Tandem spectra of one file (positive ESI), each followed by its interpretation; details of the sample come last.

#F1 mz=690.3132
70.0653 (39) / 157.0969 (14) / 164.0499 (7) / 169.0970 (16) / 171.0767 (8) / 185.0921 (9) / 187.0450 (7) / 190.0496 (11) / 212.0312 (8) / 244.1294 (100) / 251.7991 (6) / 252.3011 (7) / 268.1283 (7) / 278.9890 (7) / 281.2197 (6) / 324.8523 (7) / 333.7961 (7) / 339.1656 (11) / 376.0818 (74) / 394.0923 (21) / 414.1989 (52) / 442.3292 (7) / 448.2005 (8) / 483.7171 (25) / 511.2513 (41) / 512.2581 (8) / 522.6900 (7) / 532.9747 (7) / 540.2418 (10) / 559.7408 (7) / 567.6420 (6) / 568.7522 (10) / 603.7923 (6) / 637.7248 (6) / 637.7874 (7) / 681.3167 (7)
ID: By mass alone: 171.0767 C7H11N2O3+, 169.0970 C8H13N2O2+, 70.0653 C4H8N+. Often a marker: 70.0653 (proline immonium); isomers are possible. No confident formula. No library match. CE 25.

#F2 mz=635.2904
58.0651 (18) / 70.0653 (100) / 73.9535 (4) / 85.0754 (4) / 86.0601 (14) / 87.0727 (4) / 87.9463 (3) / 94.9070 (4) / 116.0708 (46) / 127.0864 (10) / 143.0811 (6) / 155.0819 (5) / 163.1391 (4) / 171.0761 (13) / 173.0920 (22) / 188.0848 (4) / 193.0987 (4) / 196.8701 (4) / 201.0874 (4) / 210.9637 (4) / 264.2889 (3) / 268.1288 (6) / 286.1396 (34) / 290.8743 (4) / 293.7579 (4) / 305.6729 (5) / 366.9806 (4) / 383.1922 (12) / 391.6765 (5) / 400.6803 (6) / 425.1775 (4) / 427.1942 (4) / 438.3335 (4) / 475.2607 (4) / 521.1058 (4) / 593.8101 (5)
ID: By mass alone: 173.0920 C7H13N2O3+, 127.0864 C6H11N2O+, 116.0708 C5H10NO2+, 86.0601 C4H8NO+, 70.0653 C4H8N+, 58.0651 C3H8N+. Often a marker: 70.0653 (proline immonium); isomers are possible. No confident formula. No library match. CE 40.

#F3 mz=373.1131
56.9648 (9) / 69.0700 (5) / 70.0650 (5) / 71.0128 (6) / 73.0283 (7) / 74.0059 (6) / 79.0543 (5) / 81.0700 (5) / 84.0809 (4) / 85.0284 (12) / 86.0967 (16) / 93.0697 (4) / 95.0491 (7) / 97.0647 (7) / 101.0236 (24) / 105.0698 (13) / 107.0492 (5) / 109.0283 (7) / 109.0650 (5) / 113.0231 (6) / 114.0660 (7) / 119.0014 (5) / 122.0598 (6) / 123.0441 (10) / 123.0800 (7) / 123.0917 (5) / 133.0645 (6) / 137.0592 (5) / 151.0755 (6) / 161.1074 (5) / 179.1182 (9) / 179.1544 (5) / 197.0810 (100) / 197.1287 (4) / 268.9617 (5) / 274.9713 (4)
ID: Neutral losses: C6H8O6 to 197.0810. By mass alone: 151.0755 C9H11O2+, 123.0441 C7H7O2+, 122.0598 C7H8NO+, 114.0660 C4H8N3O+, 113.0231 C5H5O3+, 109.0283 C6H5O2+, 105.0698 C8H9+, 101.0236 C4H5O3+, 97.0647 C6H9O+, 95.0491 C6H7O+, 86.0967 C5H12N+, 85.0284 C4H5O2+, 79.0543 C6H7+, 73.0283 C3H5O2+, 71.0128 C3H3O2+. Often a marker: 86.0967 (leucine or isoleucine immonium); isomers are possible. No confident formula. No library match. CE 60.

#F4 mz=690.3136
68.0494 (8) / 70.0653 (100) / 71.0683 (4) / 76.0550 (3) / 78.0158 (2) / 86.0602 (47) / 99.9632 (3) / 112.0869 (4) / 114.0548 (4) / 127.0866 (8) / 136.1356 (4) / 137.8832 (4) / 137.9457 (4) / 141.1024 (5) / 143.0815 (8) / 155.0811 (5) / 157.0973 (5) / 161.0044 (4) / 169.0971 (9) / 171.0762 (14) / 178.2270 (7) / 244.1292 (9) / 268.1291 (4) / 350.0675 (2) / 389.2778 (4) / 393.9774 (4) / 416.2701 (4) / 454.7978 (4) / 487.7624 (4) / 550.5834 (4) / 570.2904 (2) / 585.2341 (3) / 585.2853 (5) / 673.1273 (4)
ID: By mass alone: 171.0762 C7H11N2O3+, 169.0971 C8H13N2O2+, 143.0815 C6H11N2O2+, 141.1024 C7H13N2O+, 127.0866 C6H11N2O+, 86.0602 C4H8NO+, 70.0653 C4H8N+, 68.0494 C4H6N+. Often a marker: 70.0653 (proline immonium); isomers are possible. No confident formula. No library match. CE 60.

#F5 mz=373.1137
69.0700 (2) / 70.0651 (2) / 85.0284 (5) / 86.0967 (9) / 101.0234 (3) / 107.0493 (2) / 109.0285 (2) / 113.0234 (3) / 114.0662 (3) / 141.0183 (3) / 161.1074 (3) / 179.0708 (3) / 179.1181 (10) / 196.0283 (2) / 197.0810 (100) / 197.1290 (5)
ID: Tentative composition C16H21O10+. (p = 0.59). CE 40.
Chance of each structure for C16H20O10 [M+H]+: COc1cc(OC2OC(C(=O)O)C(O)C(O)C2O)c(C)c(O)c1C(C)=O 0.15; not listed 0.85
Fragment ions: 85.0284 = C4H5O2+; 197.0810 = C10H13O4+

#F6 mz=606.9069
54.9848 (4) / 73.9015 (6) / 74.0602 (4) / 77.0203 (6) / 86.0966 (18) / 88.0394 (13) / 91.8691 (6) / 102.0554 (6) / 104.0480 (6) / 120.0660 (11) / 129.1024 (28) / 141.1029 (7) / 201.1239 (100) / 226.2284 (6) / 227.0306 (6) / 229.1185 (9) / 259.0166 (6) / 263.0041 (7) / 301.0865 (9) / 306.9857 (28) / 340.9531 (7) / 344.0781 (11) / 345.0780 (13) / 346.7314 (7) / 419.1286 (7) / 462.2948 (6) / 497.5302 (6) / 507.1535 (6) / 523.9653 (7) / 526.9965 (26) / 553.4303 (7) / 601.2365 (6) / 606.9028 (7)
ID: By mass alone: 141.1029 C7H13N2O+, 129.1024 C6H13N2O+, 120.0660 C4H10NO3+, 102.0554 C4H8NO2+, 88.0394 C3H6NO2+, 86.0966 C5H12N+. Often a marker: 86.0966 (leucine or isoleucine immonium); isomers are possible. No confident formula. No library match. CE 25.

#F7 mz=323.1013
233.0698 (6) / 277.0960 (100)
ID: Likely metal adduct ion. This scan alone may not settle the call. (p = 0.63). CE 20.

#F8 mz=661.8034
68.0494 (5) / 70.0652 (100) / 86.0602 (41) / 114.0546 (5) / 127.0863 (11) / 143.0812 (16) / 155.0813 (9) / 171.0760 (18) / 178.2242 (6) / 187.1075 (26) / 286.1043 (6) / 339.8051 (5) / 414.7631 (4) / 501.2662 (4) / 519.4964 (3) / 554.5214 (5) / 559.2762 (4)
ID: By mass alone: 155.0813 C7H11N2O2+, 86.0602 C4H8NO+, 70.0652 C4H8N+, 68.0494 C4H6N+. Often a marker: 70.0652 (proline immonium); isomers are possible. No confident formula. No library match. CE 60.

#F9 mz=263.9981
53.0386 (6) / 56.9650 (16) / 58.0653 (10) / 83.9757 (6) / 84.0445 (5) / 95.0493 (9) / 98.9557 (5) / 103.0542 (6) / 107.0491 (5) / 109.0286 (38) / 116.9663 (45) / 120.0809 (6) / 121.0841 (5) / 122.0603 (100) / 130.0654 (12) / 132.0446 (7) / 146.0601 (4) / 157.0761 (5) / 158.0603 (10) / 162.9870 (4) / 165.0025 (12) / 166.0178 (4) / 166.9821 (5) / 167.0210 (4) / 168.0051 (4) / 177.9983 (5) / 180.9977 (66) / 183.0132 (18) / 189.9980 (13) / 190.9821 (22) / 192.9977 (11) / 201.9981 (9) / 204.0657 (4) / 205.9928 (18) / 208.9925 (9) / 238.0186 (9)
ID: Neutral losses: C2H2O3 to 189.9980. By mass alone: 58.0653 C3H8N+, 53.0386 C4H5+. No confident formula. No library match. CE 50.

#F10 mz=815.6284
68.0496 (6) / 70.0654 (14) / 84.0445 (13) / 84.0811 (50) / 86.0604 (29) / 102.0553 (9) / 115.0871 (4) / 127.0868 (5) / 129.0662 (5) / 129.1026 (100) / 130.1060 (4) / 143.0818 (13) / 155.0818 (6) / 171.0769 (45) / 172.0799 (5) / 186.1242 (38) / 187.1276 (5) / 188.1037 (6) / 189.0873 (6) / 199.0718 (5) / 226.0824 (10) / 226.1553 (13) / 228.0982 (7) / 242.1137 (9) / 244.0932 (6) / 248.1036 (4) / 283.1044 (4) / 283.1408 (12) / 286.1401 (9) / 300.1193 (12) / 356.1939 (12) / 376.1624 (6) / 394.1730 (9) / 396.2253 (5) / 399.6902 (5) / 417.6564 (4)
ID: By mass alone: 171.0769 C7H11N2O3+, 155.0818 C7H11N2O2+, 143.0818 C6H11N2O2+, 129.1026 C6H13N2O+, 129.0662 C5H9N2O2+, 102.0553 C4H8NO2+, 86.0604 C4H8NO+, 84.0811 C5H10N+, 84.0445 C4H6NO+, 70.0654 C4H8N+, 68.0496 C4H6N+. Often a marker: 84.0811 (lysine or pipecolate immonium); isomers are possible. No confident formula. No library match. CE 40.

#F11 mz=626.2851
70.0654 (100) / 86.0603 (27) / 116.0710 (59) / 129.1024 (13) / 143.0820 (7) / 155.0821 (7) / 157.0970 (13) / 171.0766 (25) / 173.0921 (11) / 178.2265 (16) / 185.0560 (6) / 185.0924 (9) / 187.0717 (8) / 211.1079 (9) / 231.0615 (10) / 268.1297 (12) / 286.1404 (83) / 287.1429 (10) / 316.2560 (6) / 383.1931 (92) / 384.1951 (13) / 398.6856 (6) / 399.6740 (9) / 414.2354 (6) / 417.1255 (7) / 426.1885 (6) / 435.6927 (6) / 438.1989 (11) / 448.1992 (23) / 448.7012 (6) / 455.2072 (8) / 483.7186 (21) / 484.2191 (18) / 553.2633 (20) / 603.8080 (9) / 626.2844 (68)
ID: By mass alone: 173.0921 C7H13N2O3+, 171.0766 C7H11N2O3+, 157.0970 C7H13N2O2+, 155.0821 C7H11N2O2+, 143.0820 C6H11N2O2+, 129.1024 C6H13N2O+, 116.0710 C5H10NO2+, 86.0603 C4H8NO+, 70.0654 C4H8N+. Often a marker: 70.0654 (proline immonium); isomers are possible. No confident formula. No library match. CE 25.

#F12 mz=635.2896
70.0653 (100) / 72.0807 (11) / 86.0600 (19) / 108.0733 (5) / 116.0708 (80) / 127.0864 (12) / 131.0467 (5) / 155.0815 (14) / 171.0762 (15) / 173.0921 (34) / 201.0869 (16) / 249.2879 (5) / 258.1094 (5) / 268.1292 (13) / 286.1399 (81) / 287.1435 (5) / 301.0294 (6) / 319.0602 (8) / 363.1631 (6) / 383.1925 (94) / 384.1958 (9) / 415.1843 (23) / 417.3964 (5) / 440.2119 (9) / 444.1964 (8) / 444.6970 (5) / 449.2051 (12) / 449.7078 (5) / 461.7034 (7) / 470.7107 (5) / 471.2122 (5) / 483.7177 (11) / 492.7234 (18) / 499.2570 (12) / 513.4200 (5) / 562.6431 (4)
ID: By mass alone: 173.0921 C7H13N2O3+, 171.0762 C7H11N2O3+, 155.0815 C7H11N2O2+, 127.0864 C6H11N2O+, 116.0708 C5H10NO2+, 86.0600 C4H8NO+, 72.0807 C4H10N+, 70.0653 C4H8N+. Often a marker: 70.0653 (proline immonium); isomers are possible. No confident formula. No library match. CE 30.

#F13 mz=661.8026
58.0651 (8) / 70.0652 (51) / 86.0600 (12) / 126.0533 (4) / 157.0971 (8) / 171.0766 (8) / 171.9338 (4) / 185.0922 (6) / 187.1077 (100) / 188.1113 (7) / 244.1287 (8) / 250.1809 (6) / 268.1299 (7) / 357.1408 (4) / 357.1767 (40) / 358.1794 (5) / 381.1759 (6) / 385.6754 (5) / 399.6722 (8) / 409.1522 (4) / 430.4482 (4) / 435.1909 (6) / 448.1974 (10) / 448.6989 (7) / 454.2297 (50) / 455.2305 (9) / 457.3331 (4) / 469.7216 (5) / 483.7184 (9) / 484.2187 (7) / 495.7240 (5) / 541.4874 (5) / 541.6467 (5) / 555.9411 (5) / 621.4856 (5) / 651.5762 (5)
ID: By mass alone: 171.0766 C7H11N2O3+, 157.0971 C7H13N2O2+, 86.0600 C4H8NO+, 70.0652 C4H8N+, 58.0651 C3H8N+. Often a marker: 70.0652 (proline immonium); isomers are possible. No confident formula. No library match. CE 30.

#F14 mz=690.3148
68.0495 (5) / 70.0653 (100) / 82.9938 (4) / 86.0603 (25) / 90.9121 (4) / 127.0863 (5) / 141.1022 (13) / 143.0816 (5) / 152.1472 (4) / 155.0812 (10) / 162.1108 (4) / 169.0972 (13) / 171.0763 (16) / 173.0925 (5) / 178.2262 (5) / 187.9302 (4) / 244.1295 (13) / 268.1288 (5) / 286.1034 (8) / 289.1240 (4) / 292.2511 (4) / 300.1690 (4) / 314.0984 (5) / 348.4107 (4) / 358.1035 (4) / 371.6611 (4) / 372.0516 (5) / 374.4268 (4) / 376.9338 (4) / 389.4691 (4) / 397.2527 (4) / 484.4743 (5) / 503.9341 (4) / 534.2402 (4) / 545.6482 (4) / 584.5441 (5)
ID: By mass alone: 171.0763 C7H11N2O3+, 169.0972 C8H13N2O2+, 141.1022 C7H13N2O+, 86.0603 C4H8NO+, 70.0653 C4H8N+. Often a marker: 70.0653 (proline immonium); isomers are possible. No confident formula. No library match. CE 50.

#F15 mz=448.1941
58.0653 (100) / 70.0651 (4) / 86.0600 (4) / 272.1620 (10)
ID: Ion formula C21H31NNaO8+; adduct and structure open. This scan alone may not settle the call. (p = 0.93). CE 50.
Chance of each structure for C21H31NO8 [M+Na]+: O-Desmethyltramadol glucuronide, CN(C)CC1CCCCC1(O)c1cccc(OC2OC(C(=O)O)C(O)C(O)C2O)c1 0.28; not listed 0.72
Fragment ions: 58.0653 = C3H8N+; 86.0600 = C4H8NO+; 272.1620 = C15H23NNaO2+

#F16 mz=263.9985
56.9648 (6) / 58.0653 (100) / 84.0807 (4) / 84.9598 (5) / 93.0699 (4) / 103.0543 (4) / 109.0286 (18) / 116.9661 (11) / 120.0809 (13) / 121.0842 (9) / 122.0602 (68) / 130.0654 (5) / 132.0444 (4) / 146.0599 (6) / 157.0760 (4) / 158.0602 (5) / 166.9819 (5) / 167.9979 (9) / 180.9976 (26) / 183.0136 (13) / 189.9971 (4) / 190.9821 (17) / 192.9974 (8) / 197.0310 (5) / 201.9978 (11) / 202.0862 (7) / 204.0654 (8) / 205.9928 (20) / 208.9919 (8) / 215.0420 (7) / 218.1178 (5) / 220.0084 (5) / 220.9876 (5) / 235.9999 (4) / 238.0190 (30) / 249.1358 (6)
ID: By mass alone: 58.0653 C3H8N+. No confident formula. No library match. CE 40.

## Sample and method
Organism listed for the study: Homo sapiens
Dataset: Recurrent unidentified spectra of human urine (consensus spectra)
